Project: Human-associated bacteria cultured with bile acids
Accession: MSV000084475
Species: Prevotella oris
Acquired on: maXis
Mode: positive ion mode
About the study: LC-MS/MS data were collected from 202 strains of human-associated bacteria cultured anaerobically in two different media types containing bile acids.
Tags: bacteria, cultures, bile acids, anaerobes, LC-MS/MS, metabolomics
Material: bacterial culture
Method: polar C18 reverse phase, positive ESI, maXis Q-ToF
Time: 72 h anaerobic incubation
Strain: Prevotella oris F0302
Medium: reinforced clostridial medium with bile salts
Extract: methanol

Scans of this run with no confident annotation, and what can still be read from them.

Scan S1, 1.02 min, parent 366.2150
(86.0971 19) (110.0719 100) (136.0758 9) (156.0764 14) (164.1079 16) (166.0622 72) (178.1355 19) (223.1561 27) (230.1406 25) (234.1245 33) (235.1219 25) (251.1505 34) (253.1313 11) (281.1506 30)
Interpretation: Tentatively CCC(C)C(N)C(=O)NC(Cc1cnc[nH]1)C(=O)N1CCCC1C(=O)O or a related isomer (C17H27N5O4, [M+H]+). Estimated probability 0.52.
Structure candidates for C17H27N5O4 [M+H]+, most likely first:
- 0.30 CC(C)CC(N)C(=O)NC(Cc1cnc[nH]1)C(=O)N1CCCC1C(=O)O
- 0.20 CCC(C)C(N)C(=O)NC(Cc1cnc[nH]1)C(=O)N1CCCC1C(=O)O
- 0.50 something else

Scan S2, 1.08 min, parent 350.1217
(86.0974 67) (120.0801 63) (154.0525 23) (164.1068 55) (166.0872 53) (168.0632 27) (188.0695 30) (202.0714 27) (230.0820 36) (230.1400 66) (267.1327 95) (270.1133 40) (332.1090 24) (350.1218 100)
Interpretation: Ion formula probably C15H21NNaO7+. Estimated probability 0.66.

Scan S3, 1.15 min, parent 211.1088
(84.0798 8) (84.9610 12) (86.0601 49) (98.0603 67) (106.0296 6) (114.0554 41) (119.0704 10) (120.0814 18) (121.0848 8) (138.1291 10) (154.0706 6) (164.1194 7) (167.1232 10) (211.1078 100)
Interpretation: Tentatively Cyclic-Pro-hyp, O=C1C2CC(O)CN2C(=O)C2CCCN12 or a related isomer (C10H14N2O3, [M+H]+). Estimated probability 0.58.
Structure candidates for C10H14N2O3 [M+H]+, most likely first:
- 0.58 Cyclic-Pro-hyp, O=C1C2CC(O)CN2C(=O)C2CCCN12
- 0.42 something else

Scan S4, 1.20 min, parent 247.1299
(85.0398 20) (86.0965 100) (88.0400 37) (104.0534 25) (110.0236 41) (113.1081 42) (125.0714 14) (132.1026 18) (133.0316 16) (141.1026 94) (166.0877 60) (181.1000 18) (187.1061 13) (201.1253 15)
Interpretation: Tentatively aspartylleucine, CC(C)CC(NC(=O)C(N)CC(=O)O)C(=O)O or a related isomer (C10H18N2O5, [M+H]+). Likely class: Carboxylic acids and derivatives. Estimated probability 0.57.
Structure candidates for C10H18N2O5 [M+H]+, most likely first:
- 0.57 aspartylleucine, CC(C)CC(NC(=O)C(N)CC(=O)O)C(=O)O
- 0.04 Asp-Ile, CCC(C)C(NC(=O)C(N)CC(=O)O)C(=O)O
- 0.39 something else

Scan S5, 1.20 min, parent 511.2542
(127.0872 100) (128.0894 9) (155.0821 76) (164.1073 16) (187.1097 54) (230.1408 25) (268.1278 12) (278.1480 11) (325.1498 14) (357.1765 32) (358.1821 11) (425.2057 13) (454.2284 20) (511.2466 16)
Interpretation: Tentatively CC(NC(=O)C1CCCN1C(=O)CNC(=O)C1CC(O)CN1C(=O)C1CCCN1C(=O)CN)C(=O)O or a related isomer (C22H34N6O8, [M+H]+). Estimated probability 0.68.
Structure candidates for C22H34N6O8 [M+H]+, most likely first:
- 0.68 CC(NC(=O)C1CCCN1C(=O)CNC(=O)C1CC(O)CN1C(=O)C1CCCN1C(=O)CN)C(=O)O
- 0.32 something else

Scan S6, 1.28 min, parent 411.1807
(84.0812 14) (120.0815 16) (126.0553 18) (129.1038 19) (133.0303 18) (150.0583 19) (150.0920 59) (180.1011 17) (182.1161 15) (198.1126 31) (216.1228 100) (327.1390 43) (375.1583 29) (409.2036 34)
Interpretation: C16H31N2O8S+; most likely C16H30N2O8S as [M+H]+. No structure assigned. A better scan would help confirm this. Estimated probability 0.77.
Structure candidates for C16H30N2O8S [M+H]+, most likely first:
- 0.07 CSCCC(NC(=O)C(NCC(=O)C(O)C(O)C(O)CO)C(C)C)C(=O)O (in silico)
- 0.03 CSCCC(NC(=O)C(NCC1(O)OCC(O)C(O)C1O)C(C)C)C(=O)O (in silico)
- 0.90 something else

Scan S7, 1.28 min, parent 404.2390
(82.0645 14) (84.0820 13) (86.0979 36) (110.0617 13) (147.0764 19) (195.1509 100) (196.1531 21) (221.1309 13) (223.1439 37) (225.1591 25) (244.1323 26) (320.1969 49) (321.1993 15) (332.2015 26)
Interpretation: The ion is C18H34N3O7+. A better scan would help confirm this.

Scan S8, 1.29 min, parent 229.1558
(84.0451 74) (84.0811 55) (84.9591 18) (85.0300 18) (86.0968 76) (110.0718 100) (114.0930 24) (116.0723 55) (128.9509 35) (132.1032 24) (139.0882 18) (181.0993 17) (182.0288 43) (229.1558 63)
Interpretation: Ion formula probably C11H21N2O3+. A better scan would help confirm this.

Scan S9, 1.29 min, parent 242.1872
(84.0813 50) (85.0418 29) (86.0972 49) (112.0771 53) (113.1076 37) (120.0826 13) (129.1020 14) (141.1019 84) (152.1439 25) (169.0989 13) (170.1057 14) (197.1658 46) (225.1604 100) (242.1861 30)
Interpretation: C12H24N3O2+; most likely C12H23N3O2 as [M+H]+. No structure assigned. Estimated probability 0.71.
Structure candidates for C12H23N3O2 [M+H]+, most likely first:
- 0.40 3-(4-aminobutyl)-6-(2-methylpropyl)piperazine-2,5-dione, CC(C)CC1NC(=O)C(CCCCN)NC1=O
- 0.10 3-(4-aminobutyl)-6-[(2S)-butan-2-yl]piperazine-2,5-dione, CCC(C)C1NC(=O)C(CCCCN)NC1=O (in silico)
- 0.50 something else

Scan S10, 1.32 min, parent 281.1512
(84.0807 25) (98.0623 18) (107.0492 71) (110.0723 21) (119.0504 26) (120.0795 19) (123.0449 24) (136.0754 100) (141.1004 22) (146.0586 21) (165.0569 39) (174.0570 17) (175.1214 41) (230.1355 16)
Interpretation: C14H21N2O4+; most likely C14H20N2O4 as [M+H]+. No structure assigned. A better scan would help confirm this. Estimated probability 0.83.
Structure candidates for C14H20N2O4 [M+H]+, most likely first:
- 0.06 2-(5-aminopentanoylamino)-3-(4-hydroxyphenyl)propanoic acid, NCCCCC(=O)NC(Cc1ccc(O)cc1)C(=O)O
- 0.05 CC(C)(N)CC(=O)NC(Cc1ccc(O)cc1)C(=O)O
- 0.04 2-(4-aminopentanoylamino)-3-(4-hydroxyphenyl)propanoic acid, CC(N)CCC(=O)NC(Cc1ccc(O)cc1)C(=O)O
- 0.03 CC(C)(CN)C(=O)NC(Cc1ccc(O)cc1)C(=O)O
- 0.03 2-(3-aminopentanoylamino)-3-(4-hydroxyphenyl)propanoic acid, CCC(N)CC(=O)NC(Cc1ccc(O)cc1)C(=O)O
- 0.79 something else

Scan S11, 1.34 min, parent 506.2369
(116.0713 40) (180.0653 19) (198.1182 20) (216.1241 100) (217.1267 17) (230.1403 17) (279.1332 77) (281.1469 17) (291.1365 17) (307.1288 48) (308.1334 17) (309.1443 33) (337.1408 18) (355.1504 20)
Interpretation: C21H36N3O11+; most likely C21H35N3O11 as [M+H]+. No structure assigned. Estimated probability 0.72.
Structure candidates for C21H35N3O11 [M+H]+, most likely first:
- 0.13 CC(C)C(NCC(=O)C(O)C(O)C(O)CO)C(=O)NC(CCC(=O)O)C(=O)N1CCCC1C(=O)O (in silico)
- 0.87 something else

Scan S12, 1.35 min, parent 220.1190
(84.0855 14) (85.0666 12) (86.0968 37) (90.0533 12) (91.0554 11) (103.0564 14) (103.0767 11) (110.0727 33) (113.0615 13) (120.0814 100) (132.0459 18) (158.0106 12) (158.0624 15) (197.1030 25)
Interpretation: The ion is C9H18NO5+. A better scan would help confirm this. Estimated probability 0.95.

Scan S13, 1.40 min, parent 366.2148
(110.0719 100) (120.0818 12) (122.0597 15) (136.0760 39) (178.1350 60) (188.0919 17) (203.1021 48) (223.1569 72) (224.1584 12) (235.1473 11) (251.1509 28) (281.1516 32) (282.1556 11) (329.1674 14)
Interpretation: Tentatively CCC(C)C(NC(=O)C(N)Cc1cnc[nH]1)C(=O)N1CCCC1C(=O)O or a related isomer (C17H27N5O4, [M+H]+). Likely class: Carboxylic acids and derivatives. Estimated probability 0.51.
Structure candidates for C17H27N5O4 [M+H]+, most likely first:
- 0.11 CCC(C)C(NC(=O)C(N)Cc1cnc[nH]1)C(=O)N1CCCC1C(=O)O
- 0.07 CC(C)CC(NC(=O)C(N)Cc1cnc[nH]1)C(=O)N1CCCC1C(=O)O
- 0.82 something else

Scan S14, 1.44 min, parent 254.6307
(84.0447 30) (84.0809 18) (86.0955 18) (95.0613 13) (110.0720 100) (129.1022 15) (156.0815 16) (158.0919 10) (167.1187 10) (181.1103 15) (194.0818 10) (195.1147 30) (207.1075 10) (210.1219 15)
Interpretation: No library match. No formula scored well.

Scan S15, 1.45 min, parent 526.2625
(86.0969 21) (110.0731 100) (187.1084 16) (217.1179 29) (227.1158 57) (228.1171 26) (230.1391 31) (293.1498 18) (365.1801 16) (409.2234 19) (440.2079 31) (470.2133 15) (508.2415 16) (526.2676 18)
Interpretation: C22H36N7O8+; most likely C22H35N7O8 as [M+H]+. No structure assigned. Likely class: Polypeptides. A better scan would help confirm this. Estimated probability 0.90.
Structure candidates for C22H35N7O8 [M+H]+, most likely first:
- 0.11 CCC(C)C(NC(=O)CNC(=O)C(N)CCC(=O)O)C(=O)NC(Cc1cnc[nH]1)C(=O)NC(C)C(=O)O (in silico)
- 0.06 CC(C)CC(NC(=O)CNC(=O)C(N)CCC(=O)O)C(=O)NC(Cc1cnc[nH]1)C(=O)NC(C)C(=O)O
- 0.83 something else

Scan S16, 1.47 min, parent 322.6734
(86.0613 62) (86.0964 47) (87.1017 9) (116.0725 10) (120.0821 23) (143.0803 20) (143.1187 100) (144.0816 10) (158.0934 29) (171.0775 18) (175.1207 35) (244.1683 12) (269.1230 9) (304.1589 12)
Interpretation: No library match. No formula scored well. By mass alone: 86.0964 C5H12N+.

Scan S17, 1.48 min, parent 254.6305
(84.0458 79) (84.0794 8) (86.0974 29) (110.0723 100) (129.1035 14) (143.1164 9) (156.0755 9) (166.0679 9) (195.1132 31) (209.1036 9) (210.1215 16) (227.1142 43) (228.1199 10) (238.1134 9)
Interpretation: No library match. No formula scored well.

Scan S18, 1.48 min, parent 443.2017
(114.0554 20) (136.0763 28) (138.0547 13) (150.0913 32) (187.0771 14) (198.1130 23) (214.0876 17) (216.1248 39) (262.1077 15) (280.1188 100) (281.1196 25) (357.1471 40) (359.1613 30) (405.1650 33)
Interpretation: C20H31N2O9+; most likely C20H30N2O9 as [M+H]+. No structure assigned. Estimated probability 0.70.
Structure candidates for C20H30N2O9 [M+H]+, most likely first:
- 0.06 CC(C)C(NC(=O)C(Cc1ccc(O)cc1)NCC(=O)C(O)C(O)C(O)CO)C(=O)O (in silico)
- 0.05 CC(C)C(NC(=O)C(Cc1ccc(O)cc1)NCC1(O)OC(CO)C(O)C1O)C(=O)O (in silico)
- 0.89 something else

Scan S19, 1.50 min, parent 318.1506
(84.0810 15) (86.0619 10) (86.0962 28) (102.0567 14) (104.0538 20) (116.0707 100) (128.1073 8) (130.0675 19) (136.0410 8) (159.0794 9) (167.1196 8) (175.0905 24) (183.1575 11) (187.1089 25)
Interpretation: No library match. No formula scored well. By mass alone: 128.1073 C7H14NO+, 116.0707 C5H10NO2+, 86.0962 C5H12N+, 84.0810 C5H10N+.

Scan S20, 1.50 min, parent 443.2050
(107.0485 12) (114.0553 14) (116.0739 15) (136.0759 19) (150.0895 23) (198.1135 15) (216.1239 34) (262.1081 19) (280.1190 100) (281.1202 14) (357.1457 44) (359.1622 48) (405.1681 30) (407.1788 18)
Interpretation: C20H31N2O9+; most likely C20H30N2O9 as [M+H]+. No structure assigned. Estimated probability 0.71.
Structure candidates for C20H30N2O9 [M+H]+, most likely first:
- 0.06 CC(C)C(NC(=O)C(Cc1ccc(O)cc1)NCC(=O)C(O)C(O)C(O)CO)C(=O)O (in silico)
- 0.05 CC(C)C(NC(=O)C(Cc1ccc(O)cc1)NCC1(O)OC(CO)C(O)C1O)C(=O)O (in silico)
- 0.89 something else

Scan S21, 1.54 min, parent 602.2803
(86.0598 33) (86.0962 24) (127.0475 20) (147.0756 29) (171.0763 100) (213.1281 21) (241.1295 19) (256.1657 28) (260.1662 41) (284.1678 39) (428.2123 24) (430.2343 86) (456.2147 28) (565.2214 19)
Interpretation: C24H40N7O11+; most likely C24H39N7O11 as [M+H]+. No structure assigned. A better scan would help confirm this. Estimated probability 0.83.

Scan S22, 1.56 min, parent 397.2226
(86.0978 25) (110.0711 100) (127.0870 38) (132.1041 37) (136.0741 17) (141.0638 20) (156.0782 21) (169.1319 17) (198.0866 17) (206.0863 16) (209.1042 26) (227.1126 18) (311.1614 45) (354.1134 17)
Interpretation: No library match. No formula scored well. By mass alone: 127.0870 C6H11N2O+, 110.0711 C5H8N3+.

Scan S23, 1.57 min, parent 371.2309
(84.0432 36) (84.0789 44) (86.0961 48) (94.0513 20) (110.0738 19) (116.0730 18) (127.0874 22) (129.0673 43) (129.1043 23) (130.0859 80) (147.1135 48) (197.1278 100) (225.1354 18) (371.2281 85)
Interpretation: The ion is C17H31N4O5+. A better scan would help confirm this. Estimated probability 0.91.

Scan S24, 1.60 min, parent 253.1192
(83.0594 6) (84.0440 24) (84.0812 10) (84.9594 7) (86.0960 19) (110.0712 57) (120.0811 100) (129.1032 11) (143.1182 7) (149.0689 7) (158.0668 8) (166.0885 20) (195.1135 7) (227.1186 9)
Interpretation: Tentatively Ser-phe, NC(CO)C(=O)NC(Cc1ccccc1)C(=O)O or a related isomer (C12H16N2O4, [M+H]+). Likely class: Carboxylic acids and derivatives. Estimated probability 0.58.
Structure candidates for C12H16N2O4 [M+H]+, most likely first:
- 0.14 Ser-phe, NC(CO)C(=O)NC(Cc1ccccc1)C(=O)O
- 0.04 H-Phe-Ser-OH, NC(Cc1ccccc1)C(=O)NC(CO)C(=O)O
- 0.82 something else

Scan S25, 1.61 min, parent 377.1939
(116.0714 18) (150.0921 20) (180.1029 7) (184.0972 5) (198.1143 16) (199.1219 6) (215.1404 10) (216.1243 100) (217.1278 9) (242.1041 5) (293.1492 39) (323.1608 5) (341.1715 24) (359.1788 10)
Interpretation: C16H29N2O8+; most likely C16H28N2O8 as [M+H]+. No structure assigned. Likely class: Carboxylic acids and derivatives. Estimated probability 0.98.
Structure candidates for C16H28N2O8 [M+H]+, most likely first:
- 0.14 CC(C)C(NCC(=O)C(O)C(O)C(O)CO)C(=O)N1CCCC1C(=O)O (in silico)
- 0.86 something else

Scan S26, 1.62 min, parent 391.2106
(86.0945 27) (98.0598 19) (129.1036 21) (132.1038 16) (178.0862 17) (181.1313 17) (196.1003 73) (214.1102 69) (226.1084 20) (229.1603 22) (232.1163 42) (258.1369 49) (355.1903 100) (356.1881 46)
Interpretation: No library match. No formula scored well. Mass differences fit 2 H2O to 355.1903.

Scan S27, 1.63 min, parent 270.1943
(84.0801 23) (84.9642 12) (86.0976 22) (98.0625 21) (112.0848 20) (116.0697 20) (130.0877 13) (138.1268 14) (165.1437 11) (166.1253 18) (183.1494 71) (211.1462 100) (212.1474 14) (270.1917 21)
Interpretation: Ion formula probably C12H24N5O2+. A better scan would help confirm this.

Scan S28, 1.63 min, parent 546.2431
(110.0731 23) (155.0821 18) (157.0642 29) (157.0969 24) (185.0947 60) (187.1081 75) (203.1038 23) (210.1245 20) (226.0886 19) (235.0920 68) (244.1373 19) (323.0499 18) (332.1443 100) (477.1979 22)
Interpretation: Ion formula probably C22H36N5O11+. A better scan would help confirm this. Estimated probability 0.75.

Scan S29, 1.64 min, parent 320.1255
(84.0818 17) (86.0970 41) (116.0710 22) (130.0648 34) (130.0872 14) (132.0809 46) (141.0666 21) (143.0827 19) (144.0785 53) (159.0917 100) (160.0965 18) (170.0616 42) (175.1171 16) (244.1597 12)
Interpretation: C15H18N3O5+; most likely C15H17N3O5 as [M+H]+. No structure assigned. Estimated probability 0.74.
Structure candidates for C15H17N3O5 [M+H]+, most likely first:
- 0.39 Tryptophyl-Aspartate, NC(Cc1c[nH]c2ccccc12)C(=O)NC(CC(=O)O)C(=O)O
- 0.06 aspartyltryptophan, NC(CC(=O)O)C(=O)NC(Cc1c[nH]c2ccccc12)C(=O)O
- 0.55 something else
